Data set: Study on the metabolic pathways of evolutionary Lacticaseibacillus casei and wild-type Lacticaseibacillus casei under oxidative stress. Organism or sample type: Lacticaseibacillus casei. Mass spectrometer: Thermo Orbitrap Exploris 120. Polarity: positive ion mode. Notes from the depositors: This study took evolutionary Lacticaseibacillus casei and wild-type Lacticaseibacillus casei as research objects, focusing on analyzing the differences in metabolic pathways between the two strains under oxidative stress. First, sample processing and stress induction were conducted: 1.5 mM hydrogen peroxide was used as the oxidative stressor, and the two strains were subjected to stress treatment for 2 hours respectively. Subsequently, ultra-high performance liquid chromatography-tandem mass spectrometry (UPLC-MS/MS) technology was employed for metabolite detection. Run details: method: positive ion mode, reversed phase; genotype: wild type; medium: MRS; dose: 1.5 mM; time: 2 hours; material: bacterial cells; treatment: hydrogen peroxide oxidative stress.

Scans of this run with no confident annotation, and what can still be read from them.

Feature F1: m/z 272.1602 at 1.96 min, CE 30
70.0652 : 51 [C4H8N+]
72.0807 : 10 [C4H10N+]
86.0964 : 16 [C5H12N+ loss of C7H10N2O4]
127.0865 : 100 [C6H11N2O+ loss of C6H11NO3]
128.0707 : 4
129.1020 : 4 [C6H13N2O+ loss of C6H9NO3]
155.0814 : 55 [C7H11N2O2+ loss of C5H11NO2]
169.1338 : 3
215.1389 : 33 [C10H19N2O3+ loss of C2H3NO]
255.1344 : 3
Result: [M+H]+ of C12H21N3O4; a weak lead is Gly-Pro-Val, CC(C)C(NC(=O)C1CCCN1C(=O)CN)C(=O)O or something close to it. Likely class: Polypeptides. (p = 0.68).
Structure candidates for C12H21N3O4 [M+H]+, most likely first: Gly-Pro-Val, CC(C)C(NC(=O)C1CCCN1C(=O)CN)C(=O)O 0.68; not listed 0.32

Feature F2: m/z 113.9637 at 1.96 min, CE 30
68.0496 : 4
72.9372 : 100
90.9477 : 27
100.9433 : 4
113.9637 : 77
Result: Likely iron adduct ion: FeC2H4NO+. (p = 0.97)

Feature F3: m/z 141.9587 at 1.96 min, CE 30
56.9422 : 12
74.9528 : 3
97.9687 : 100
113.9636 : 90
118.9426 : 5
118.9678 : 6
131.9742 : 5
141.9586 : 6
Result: Reads as inorganic or metal-containing ion. (p = 0.80)

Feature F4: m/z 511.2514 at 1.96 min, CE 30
70.0652 : 32 [C4H8N+]
86.0600 : 11 [C4H8NO+]
127.0866 : 100 [C6H11N2O+]
155.0815 : 71 [C7H11N2O2+]
171.0764 : 4 [C7H11N2O3+]
187.1077 : 43 [C8H15N2O3+]
228.0987 : 4 [C9H14N3O4+]
244.1293 : 6 [C10H18N3O4+]
250.1188 : 8 [C12H16N3O3+]
268.1292 : 14 [C12H18N3O4+]
325.1502 : 16 [C14H21N4O5+ loss of C8H14N2O3]
357.1766 : 29 [C15H25N4O6+ loss of C7H10N2O2]
454.2299 : 20 [C20H32N5O7+ loss of C2H3NO]
511.2537 : 12 [precursor]
Result: [M+H]+ of C22H34N6O8; a weak lead is CC(NC(=O)C1CCCN1C(=O)CNC(=O)C1CC(O)CN1C(=O)C1CCCN1C(=O)CN)C(=O)O or something close to it. (p = 0.65).
Structure candidates for C22H34N6O8 [M+H]+, most likely first: CC(NC(=O)C1CCCN1C(=O)CNC(=O)C1CC(O)CN1C(=O)C1CCCN1C(=O)CN)C(=O)O 0.65; not listed 0.35

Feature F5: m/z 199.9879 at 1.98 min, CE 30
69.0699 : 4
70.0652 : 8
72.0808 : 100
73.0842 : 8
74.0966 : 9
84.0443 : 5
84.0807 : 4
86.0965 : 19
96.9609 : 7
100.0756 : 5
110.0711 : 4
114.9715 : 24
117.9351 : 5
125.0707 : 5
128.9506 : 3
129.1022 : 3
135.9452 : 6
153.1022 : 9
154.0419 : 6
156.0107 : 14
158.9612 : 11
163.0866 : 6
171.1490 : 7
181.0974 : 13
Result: Reads as metal adduct ion. This scan alone may not settle the call. (p = 0.72)

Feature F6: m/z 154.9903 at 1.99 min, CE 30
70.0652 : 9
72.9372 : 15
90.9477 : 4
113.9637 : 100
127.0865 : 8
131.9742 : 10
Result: Reads as inorganic or metal-containing ion. (p = 0.80) The spectrum may be mixed.

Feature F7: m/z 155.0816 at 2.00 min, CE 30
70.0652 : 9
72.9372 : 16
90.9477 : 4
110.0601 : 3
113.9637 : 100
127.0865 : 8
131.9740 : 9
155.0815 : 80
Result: The ion is C7H11N2O2+. May be an in-source fragment. Much of the strong signal is not assigned to this ion. The spectrum may be mixed.

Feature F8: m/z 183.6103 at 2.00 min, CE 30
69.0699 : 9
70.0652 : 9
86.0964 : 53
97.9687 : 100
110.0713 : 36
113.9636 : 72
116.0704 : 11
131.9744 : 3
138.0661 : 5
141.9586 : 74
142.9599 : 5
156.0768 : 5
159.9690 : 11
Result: Reads as multiply charged ion. Another ion of the same compound would help confirm this. (p = 0.90) The spectrum may be mixed.

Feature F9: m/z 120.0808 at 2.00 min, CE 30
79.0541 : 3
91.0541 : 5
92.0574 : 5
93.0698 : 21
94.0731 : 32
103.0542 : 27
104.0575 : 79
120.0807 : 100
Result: The ion is C8H10N+. May be an in-source fragment.

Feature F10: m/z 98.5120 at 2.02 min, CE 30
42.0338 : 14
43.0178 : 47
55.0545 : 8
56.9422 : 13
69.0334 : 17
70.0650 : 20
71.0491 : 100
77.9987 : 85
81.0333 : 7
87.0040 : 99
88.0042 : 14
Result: Formula: undetermined. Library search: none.

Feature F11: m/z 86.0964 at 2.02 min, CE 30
41.0387 : 3 [C3H5+ loss of C2H7N]
43.0542 : 3 [C3H7+ loss of C2H5N]
44.0495 : 14 [C2H6N+ loss of C3H6]
58.0651 : 2 [C3H8N+ loss of C2H4]
67.0665 : 1
68.0497 : 2
69.0335 : 6
69.0699 : 16 [C5H9+ loss of NH3]
86.0964 : 100 [precursor]
Result: Ion C5H12N+, likely [M+H]+ of C5H11N; structure open. (p = 0.77).
Structure candidates for C5H11N [M+H]+, most likely first: 3-methylbutan-1-imine, CC(C)CC=N 0.04; Piperidine, C1CCNCC1 0.04; 2-Methylpyrrolidine, CC1CCCN1 0.04; not listed 0.88

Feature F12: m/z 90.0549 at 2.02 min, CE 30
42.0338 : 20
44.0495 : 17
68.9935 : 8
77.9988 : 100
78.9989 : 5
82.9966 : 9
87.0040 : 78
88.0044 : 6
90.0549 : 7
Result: The ion is C3H8NO2+. Much of the strong signal is not assigned to this ion. The spectrum may be mixed.

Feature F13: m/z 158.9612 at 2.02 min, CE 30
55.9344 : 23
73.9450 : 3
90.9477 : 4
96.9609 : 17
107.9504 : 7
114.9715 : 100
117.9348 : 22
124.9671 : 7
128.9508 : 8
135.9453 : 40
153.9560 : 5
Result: Reads as inorganic or metal-containing ion. (p = 0.80)

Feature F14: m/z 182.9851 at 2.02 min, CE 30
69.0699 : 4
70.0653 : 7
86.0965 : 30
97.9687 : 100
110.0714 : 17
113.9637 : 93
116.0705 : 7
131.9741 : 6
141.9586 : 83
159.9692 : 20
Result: Reads as inorganic or metal-containing ion. (p = 0.80)

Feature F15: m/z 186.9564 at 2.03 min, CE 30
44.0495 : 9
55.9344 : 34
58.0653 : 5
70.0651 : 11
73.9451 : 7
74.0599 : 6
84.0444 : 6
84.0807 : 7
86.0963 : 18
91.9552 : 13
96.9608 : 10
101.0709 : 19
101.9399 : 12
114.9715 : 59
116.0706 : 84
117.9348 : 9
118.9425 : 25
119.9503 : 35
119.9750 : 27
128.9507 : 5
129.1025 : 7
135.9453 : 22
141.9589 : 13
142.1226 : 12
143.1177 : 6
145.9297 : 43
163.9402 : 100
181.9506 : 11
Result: Reads as inorganic or metal-containing ion. (p = 0.80)

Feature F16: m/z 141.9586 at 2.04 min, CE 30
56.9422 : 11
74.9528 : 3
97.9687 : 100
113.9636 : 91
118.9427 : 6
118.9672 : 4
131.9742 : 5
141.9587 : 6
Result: Reads as inorganic or metal-containing ion. (p = 0.80)

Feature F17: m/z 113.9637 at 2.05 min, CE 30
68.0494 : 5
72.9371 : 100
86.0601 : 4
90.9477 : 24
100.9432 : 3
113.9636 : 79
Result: Likely iron adduct ion: FeC2H4NO+. (p = 0.97)

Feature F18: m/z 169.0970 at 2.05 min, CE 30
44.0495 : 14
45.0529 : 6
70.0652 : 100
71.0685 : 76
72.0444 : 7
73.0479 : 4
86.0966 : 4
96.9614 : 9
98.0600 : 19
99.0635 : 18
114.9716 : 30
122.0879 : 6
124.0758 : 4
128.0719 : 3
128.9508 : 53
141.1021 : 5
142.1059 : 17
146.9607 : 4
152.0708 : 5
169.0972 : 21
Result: Ion C8H13N2O2+, likely [M+H]+ of C8H12N2O2; structure open. Much of the strong signal is not assigned to this ion.

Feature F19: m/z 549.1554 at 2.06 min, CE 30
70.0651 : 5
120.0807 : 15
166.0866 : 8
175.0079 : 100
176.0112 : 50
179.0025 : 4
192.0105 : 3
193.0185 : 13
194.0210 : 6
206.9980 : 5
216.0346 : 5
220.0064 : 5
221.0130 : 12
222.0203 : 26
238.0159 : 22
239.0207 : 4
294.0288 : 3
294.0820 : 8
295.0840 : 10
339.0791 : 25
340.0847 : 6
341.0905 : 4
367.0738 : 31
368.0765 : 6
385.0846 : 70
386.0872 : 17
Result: Low-mass fragments fit 166.0866 C9H12NO2+, 120.0807 C8H10N+. Formula: undetermined. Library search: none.
